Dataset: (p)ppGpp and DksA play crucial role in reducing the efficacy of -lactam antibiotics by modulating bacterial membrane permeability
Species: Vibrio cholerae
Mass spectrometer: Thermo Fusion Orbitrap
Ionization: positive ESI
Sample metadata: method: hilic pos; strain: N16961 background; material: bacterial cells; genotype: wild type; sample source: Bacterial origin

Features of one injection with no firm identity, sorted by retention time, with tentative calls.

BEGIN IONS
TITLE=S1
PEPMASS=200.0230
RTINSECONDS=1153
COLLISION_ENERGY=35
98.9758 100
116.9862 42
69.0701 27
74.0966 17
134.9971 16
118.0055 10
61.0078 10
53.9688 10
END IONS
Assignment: Reads as inorganic or metal-containing ion. (p = 0.80)

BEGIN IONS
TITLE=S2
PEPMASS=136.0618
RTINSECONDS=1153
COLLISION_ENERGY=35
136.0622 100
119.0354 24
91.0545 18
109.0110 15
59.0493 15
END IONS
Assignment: The ion is C5H6N5+. The spectrum may be mixed.

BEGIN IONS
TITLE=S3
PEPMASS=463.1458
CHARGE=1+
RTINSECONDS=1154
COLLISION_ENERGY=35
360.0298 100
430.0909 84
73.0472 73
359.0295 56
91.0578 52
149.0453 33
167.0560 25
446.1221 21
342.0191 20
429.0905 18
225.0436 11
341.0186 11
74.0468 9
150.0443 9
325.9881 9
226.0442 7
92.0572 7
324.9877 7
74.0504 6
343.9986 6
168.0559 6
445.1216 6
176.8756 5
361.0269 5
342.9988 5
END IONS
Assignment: Reads as siloxane background ion. (p = 0.95)

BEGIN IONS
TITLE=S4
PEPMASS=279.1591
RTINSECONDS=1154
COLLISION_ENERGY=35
149.0238 100 C8H5O3+
59.0495 23 C3H7O+
57.0702 17 C4H9+
103.0758 16 C5H11O2+
219.0571 8
71.0859 6 C5H11+
121.0287 5 C7H5O2+
201.0469 4
60.0527 4
END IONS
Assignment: [M+H]+ of C16H22O4; a weak lead is Octyl hydrogen phthalate, CCCCCCCCOC(=O)c1ccccc1C(=O)O or something close to it. Class: Benzene and substituted derivatives. (p = 0.50).
Chance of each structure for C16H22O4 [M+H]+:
- Dibutyl phthalate, CCCCOC(=O)c1ccccc1C(=O)OCCCC (0.30)
- MEHP, CCCCC(CC)COC(=O)c1ccccc1C(=O)O (0.12)
- Diisobutyl phthalate, CC(C)COC(=O)c1ccccc1C(=O)OCC(C)C (0.08)
- Octyl hydrogen phthalate, CCCCCCCCOC(=O)c1ccccc1C(=O)O (0.05)
- other (0.45)

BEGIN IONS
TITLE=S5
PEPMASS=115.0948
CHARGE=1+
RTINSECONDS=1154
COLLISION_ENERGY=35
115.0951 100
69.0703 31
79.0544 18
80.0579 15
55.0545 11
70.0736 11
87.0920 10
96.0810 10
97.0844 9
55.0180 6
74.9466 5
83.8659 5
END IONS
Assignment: [M+H]+ of C6H11NO; best candidate, uncertain: Caprolactam, OC1=NCCCCC1. What was isolated is the M+1 isotope of that ion. (p = 0.68) The spectrum may be mixed.

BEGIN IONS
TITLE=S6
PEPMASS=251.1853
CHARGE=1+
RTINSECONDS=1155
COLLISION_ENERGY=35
59.0495 100 C3H7O+
57.0338 15 C3H5O+
176.8757 14
94.9298 8
112.8961 7
195.0479 6
END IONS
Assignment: [M+H]+ of C12H26O5; best candidate, uncertain: Tetrapropylene glycol, CC(O)COC(C)COC(C)COC(C)CO. Class: Organooxygen compounds. (p = 0.52).
Chance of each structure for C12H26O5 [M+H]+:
- Tetrapropylene glycol, CC(O)COC(C)COC(C)COC(C)CO (0.52)
- CC(O)COC(C)COCC(C)OCC(C)O (0.06)
- 1-[2-[2-(2-hydroxypropoxy)propoxy]propoxy]propan-2-ol, CC(O)COCC(C)OCC(C)OCC(C)O (0.05)
- CC(O)COCC(C)OC(C)COCC(C)O (0.05)
- 3-[3-[3-(3-hydroxypropoxy)propoxy]propoxy]propan-1-ol, OCCCOCCCOCCCOCCCO (0.05)
- other (0.27)

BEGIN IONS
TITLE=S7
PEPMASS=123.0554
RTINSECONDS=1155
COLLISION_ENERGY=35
123.0558 100 C6H7N2O+ precursor
80.0499 61 C5H6N+
96.0445 18 C5H6NO+
56.0497 9 C3H6N+
95.0610 8 C5H7N2+
78.0341 7 C5H4N+
95.0646 7
71.9548 6
50.9845 5
END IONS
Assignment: [M+H]+ of C6H6N2O; a weak lead is Nicotinamide, NC(=O)c1cccnc1 or something close to it. Class: Pyridines and derivatives. (p = 0.70).
Chance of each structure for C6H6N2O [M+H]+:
- Nicotinamide, NC(=O)c1cccnc1 (0.43)
- other (0.57)

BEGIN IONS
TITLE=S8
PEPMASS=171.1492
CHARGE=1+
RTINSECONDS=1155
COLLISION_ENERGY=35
72.0448 100 C3H6NO+
89.0713 45 C3H9N2O+
171.1495 41 C9H19N2O+ precursor
112.8958 23
94.9300 22
69.0701 19 C5H9+
83.0858 19 C6H11+
120.9217 17
164.9376 14
96.9216 14
END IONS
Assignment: Ion C9H19N2O+, likely [M+H]+ of C9H18N2O; structure open. (p = 0.87).
Chance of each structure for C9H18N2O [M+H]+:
- 3-Cyclohexyl-1,1-dimethylurea, CN(C)C(=O)NC1CCCCC1 (0.49)
- other (0.51)

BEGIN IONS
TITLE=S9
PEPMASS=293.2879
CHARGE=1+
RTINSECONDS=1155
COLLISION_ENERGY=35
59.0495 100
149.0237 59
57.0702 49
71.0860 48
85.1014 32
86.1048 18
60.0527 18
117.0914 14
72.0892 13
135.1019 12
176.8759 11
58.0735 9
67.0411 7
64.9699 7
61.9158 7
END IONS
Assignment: Ion C16H38NO3+, likely [M+NH4]+ of C16H34O3; structure open. What was isolated is the M+1 isotope of that ion. (p = 0.89)

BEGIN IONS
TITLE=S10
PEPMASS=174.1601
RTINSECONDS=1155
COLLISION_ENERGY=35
100.0762 100 C5H10NO+
174.1606 19 C8H20N3O+ precursor
85.9573 8
132.0809 8
121.8732 6
END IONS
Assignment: Tentative composition C8H20N3O+. (p = 0.87)

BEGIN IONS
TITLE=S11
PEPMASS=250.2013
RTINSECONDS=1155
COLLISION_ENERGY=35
57.0339 100 C3H5O+
59.0495 44 C3H7O+
176.8758 22
157.1224 10 C9H17O2+
99.0807 8 C6H11O+
81.0702 7 C6H9+
186.0064 6
END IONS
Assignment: Tentative composition C12H28NO4+. (p = 0.67).
Chance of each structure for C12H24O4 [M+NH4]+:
- C=CCOCC(C)OCC(C)OCC(C)O (0.31)
- 2-[2-(2-prop-2-enoxypropoxy)propoxy]propan-1-ol, C=CCOC(C)COC(C)COC(C)CO (0.05)
- other (0.64)

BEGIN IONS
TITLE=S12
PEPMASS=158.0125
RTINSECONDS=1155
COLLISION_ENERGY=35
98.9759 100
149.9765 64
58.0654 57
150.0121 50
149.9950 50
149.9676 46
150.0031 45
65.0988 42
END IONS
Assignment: Reads as inorganic or metal-containing ion. A better scan would help confirm this. (p = 0.78)

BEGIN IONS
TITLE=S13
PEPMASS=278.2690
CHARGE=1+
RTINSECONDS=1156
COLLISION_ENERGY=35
59.0495 100 C3H7O+
103.0758 77 C5H11O2+
71.0859 37 C5H11+
57.0702 36 C4H9+
85.1016 28 C6H13+
121.0864 16 C5H13O3+
149.0238 12
END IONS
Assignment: [M+NH4]+ of C15H32O3; a weak lead is 1-[2-(2-methoxyethoxy)ethoxy]decane, CCCCCCCCCCOCCOCCOC or something close to it. Class: Organooxygen compounds. (p = 0.52).
Chance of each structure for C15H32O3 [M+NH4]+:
- 1-[2-(2-methoxyethoxy)ethoxy]decane, CCCCCCCCCCOCCOCCOC (0.52)
- 2-(1-decoxypropan-2-yloxy)ethanol, CCCCCCCCCCOCC(C)OCCO (0.04)
- other (0.44)

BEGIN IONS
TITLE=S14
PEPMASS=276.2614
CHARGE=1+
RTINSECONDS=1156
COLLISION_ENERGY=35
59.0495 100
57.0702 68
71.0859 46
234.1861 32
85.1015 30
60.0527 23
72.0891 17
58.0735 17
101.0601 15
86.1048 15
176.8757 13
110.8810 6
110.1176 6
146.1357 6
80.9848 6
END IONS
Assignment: Ion C16H35O3+, likely [M+H]+ of C16H34O3; structure open. What was isolated is the M+1 isotope of that ion. (p = 0.92)

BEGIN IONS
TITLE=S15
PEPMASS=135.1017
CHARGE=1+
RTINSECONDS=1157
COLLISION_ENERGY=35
59.0495 100 C3H7O+
68.8856 22
76.0829 21
123.8576 20
END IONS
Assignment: Ion C6H15O3+, likely [M+H]+ of C6H14O3; structure open. (p = 0.78).
Chance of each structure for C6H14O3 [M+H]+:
- 1,2,6-Hexanetriol, OCCCCC(O)CO (0.34)
- Diglyme, COCCOCCOC (0.18)
- poly(propylene glycol) macromolecule, CC(O)COC(C)CO (0.08)
- other (0.40)
